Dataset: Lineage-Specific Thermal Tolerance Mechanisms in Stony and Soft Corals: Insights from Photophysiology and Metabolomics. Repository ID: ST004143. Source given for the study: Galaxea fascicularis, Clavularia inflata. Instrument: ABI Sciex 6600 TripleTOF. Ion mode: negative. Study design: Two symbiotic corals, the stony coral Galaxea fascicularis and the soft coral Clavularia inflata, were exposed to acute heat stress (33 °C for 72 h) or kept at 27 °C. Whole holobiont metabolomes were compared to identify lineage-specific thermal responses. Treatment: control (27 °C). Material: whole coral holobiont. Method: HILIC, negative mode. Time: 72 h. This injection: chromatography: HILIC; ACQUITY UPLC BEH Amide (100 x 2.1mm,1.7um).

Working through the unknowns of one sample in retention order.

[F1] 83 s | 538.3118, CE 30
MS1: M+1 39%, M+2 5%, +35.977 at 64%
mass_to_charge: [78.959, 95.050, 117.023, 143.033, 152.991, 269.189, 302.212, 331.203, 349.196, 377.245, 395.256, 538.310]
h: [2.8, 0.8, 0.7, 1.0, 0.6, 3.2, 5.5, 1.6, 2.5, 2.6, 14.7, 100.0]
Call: Tentative composition C25H49NO9P-. Class: Glycerophospholipids.

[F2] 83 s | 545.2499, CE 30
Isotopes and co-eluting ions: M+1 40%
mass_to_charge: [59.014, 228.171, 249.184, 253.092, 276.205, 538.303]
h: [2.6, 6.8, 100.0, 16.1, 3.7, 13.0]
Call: Likely the lipid MGMG 18:5 (C27H42O9, [M+Cl]-). Another ion of the same compound would help confirm this.

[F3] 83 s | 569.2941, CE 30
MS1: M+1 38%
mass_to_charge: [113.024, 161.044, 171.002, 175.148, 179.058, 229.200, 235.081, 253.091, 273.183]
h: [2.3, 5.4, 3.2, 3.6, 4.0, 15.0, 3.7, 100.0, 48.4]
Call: Tentatively the lipid MGMG 18:5 (C27H42O9, [M+CH3COO]-).

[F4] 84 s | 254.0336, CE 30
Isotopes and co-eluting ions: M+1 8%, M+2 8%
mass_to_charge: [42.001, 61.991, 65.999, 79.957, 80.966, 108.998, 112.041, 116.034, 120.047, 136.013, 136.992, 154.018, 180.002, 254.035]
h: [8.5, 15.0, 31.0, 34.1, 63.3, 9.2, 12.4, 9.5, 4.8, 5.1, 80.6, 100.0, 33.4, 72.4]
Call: Tentative composition C7H12NO7S-.

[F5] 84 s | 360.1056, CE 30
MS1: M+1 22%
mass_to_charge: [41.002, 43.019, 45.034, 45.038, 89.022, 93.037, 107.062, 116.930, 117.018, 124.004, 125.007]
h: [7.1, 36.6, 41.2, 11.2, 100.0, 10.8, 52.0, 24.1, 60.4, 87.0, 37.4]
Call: Low-mass fragments fit 45.034 C2H5O-, 43.019 C2H3O-, 41.002 C2HO-. No formula scored well. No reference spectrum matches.

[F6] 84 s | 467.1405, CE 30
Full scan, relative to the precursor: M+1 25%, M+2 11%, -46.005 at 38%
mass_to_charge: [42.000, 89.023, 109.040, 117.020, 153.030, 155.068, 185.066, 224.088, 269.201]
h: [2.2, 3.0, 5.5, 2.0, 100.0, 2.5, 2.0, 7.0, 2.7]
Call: Ranked ion formulas (unconfirmed): C19H23N4O10-, score 0.38. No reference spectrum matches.

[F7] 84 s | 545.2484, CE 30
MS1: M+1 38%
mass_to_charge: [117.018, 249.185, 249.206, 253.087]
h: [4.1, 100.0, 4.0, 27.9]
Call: Likely the lipid MGMG 18:5 (C27H42O9, [M+Cl]-). Another ion of the same compound would help confirm this.

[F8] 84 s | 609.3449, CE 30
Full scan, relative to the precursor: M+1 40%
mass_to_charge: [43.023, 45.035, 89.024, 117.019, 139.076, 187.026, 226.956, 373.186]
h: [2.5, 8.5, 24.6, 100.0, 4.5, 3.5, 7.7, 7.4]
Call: Low-mass fragments fit 89.024 C3H5O3-, 45.035 C2H5O-. No formula scored well. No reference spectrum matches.

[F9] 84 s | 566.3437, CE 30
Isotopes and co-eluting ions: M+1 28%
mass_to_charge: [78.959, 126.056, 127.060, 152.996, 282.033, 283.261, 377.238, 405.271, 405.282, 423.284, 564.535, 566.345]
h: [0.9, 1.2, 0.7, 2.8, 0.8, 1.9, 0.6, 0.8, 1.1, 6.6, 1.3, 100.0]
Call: Tentative composition C27H53NO9P-. The call may need more than this one scan.

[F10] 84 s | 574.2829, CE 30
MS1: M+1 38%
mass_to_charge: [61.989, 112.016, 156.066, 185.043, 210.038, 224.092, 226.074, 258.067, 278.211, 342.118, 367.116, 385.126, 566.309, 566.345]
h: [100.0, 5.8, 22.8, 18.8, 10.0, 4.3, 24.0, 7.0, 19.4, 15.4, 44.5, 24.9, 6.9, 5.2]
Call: Ranked ion formulas (unconfirmed): C27H44NO12-, score 0.30. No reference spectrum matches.

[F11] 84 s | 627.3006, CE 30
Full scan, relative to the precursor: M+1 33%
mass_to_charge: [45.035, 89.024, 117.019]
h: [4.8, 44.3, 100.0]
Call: Low-mass fragments fit 89.024 C3H5O3-. Ranked ion formulas (unconfirmed): C31H47O13-, score 0.60. If right, neutral C31H48O13, [M-H]-. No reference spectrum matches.

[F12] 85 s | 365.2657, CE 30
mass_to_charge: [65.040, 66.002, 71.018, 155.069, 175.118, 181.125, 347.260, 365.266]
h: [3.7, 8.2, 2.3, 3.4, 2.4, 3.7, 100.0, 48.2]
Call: C22H37O4-; most likely C22H38O4 as [M-H]-. No structure assigned. Class: Fatty Acyls. This scan alone may not settle the call.

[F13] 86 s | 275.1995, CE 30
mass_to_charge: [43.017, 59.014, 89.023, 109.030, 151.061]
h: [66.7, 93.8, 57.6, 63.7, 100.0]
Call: Tentative composition C18H27O2-. This scan alone may not settle the call. The spectrum may be mixed.

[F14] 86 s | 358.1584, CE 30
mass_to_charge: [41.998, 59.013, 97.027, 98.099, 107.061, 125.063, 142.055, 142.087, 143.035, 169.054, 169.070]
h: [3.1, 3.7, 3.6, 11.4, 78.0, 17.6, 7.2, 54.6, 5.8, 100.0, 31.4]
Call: Low-mass fragments fit 125.063 C7H9O2-, 98.099 C6H12N-. Ranked ion formulas (unconfirmed): C19H24N3O2S-, score 0.52. If right, neutral C19H25N3O2S, [M-H]-. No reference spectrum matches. The spectrum may be mixed.

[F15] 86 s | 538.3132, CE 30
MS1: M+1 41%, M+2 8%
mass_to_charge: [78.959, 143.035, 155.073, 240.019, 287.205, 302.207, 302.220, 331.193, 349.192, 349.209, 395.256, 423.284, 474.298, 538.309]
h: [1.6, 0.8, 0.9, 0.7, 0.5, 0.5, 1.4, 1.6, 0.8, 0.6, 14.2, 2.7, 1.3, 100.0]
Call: Tentative composition C25H49NO9P-. Class: Glycerophospholipids.

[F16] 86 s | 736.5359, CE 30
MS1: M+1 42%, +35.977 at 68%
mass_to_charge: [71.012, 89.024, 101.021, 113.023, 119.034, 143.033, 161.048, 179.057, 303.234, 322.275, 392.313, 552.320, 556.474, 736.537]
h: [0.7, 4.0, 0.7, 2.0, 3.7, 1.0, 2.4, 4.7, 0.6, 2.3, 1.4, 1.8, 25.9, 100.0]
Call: Mass differences fit C6H12O6 to 556.474. Likely the lipid HexCer 36:4;O3 (C42H75NO9, [M-H]-).

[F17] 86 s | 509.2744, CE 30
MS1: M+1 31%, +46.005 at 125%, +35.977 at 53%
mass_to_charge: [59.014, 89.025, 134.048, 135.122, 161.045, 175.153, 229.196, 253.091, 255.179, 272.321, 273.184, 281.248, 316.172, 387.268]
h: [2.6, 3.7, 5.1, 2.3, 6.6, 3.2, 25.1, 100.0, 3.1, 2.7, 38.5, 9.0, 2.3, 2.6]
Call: Likely the lipid MGMG 18:5 (C27H42O9, [M-H]-).

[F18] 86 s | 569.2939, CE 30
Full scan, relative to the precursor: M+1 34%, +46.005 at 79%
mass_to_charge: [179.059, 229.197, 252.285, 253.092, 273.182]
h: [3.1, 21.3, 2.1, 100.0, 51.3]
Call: Tentatively the lipid MGMG 18:5 (C27H42O9, [M+CH3COO]-).

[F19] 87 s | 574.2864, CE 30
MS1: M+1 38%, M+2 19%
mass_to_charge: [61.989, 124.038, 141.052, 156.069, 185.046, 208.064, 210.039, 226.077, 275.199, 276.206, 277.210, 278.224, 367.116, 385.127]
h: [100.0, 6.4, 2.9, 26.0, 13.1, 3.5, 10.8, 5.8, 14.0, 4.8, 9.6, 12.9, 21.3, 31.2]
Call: Tentative composition C25H50ClNO9P-. Another ion of the same compound would help confirm this.

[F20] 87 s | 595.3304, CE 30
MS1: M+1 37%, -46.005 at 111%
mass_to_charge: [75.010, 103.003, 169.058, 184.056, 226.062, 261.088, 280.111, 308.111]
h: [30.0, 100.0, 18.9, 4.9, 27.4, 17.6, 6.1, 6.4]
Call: Low-mass fragments fit 103.003 C3H3O4-, 75.010 C2H3O3-. No formula scored well. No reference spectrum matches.

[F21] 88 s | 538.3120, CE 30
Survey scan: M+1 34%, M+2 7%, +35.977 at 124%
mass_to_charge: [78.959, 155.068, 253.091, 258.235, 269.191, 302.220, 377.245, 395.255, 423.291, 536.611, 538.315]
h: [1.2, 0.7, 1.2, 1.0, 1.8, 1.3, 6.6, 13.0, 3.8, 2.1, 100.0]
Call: Tentatively the lipid PS O-19:0 (C25H50NO9P, [M-H]-).

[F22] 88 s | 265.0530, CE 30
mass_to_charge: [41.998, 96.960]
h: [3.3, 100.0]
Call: Tentative composition C13H13O4S-. This scan alone may not settle the call. The spectrum may be mixed.

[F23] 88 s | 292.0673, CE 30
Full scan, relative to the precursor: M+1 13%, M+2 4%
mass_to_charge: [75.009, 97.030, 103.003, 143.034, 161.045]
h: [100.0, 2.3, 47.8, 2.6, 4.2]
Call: Low-mass fragments fit 103.003 C3H3O4-, 75.009 C2H3O3-. Ranked ion formulas (unconfirmed): C10H14NO9-, score 0.76; C11H18NO4S2-, score 0.10. If right, neutral C10H15NO9, [M-H]-. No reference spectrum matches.

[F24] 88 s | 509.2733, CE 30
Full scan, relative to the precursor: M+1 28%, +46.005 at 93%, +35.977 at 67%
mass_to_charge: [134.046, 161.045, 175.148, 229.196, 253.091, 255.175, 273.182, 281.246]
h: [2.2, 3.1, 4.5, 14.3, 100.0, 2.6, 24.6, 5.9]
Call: Likely the lipid MGMG 18:5 (C27H42O9, [M-H]-).

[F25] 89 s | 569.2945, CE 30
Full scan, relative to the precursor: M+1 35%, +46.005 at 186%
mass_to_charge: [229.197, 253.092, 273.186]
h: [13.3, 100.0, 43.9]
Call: Tentatively the lipid MGMG 18:5 (C27H42O9, [M+CH3COO]-).

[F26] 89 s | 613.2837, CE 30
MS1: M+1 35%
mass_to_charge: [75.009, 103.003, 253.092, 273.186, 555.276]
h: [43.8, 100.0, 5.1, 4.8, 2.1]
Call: Low-mass fragments fit 103.003 C3H3O4-, 75.009 C2H3O3-. Ranked ion formulas (unconfirmed): C30H45O13-, score 0.73. If right, neutral C30H46O13, [M-H]-. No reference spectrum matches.

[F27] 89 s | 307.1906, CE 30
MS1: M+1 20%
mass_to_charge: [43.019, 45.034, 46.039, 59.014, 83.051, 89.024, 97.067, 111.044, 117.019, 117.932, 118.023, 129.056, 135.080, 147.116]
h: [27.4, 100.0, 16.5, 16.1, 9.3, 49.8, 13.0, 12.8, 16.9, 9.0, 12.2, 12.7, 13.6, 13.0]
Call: Tentative composition C18H27O4-.

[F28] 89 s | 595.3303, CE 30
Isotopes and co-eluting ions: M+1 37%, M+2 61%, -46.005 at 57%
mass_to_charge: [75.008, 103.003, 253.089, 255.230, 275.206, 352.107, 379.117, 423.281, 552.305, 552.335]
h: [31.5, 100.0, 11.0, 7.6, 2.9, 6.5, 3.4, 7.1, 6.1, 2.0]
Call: Low-mass fragments fit 103.003 C3H3O4-, 75.008 C2H3O3-. No formula scored well. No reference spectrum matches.

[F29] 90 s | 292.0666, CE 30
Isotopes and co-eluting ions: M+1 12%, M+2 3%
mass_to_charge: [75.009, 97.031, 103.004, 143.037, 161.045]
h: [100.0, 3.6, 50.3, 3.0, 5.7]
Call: Low-mass fragments fit 75.009 C2H3O3-. Ranked ion formulas (unconfirmed): C10H14NO9-, score 0.82; C11H18NO4S2-, score 0.09. If right, neutral C10H15NO9, [M-H]-. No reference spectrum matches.
